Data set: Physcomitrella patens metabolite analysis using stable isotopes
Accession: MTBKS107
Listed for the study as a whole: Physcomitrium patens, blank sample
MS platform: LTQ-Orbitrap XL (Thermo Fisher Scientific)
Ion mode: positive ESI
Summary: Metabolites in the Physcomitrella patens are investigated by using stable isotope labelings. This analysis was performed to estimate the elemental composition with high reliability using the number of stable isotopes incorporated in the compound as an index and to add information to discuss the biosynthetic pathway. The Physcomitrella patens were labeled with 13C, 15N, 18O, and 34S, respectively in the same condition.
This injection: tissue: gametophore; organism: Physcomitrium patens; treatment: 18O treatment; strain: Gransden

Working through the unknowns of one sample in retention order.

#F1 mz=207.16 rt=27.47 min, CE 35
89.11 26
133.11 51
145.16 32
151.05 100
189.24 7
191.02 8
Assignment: Best ion formula, uncertain: C10H23O4+. This scan alone may not settle the call.

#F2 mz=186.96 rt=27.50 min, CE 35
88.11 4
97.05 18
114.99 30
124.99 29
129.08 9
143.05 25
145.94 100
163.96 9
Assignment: Reads as inorganic or metal-containing ion. This scan alone may not settle the call.

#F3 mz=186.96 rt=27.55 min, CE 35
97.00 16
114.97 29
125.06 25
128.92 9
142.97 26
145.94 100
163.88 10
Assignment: Reads as inorganic or metal-containing ion.

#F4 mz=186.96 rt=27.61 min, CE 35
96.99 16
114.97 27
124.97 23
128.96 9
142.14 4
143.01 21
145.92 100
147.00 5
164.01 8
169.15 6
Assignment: Reads as inorganic or metal-containing ion. This scan alone may not settle the call.

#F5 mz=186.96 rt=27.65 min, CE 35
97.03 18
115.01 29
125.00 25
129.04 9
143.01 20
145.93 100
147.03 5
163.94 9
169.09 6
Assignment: Reads as inorganic or metal-containing ion. This scan alone may not settle the call.

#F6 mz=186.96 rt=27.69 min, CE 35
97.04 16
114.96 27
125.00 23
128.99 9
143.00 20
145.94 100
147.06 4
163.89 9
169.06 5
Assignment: Reads as inorganic or metal-containing ion. This scan alone may not settle the call.

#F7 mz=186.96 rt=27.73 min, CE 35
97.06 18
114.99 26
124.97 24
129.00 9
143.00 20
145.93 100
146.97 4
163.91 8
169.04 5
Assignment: Reads as inorganic or metal-containing ion. This scan alone may not settle the call.

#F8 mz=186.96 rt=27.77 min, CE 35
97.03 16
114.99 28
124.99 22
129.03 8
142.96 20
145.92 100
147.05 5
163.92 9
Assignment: Reads as inorganic or metal-containing ion. This scan alone may not settle the call.
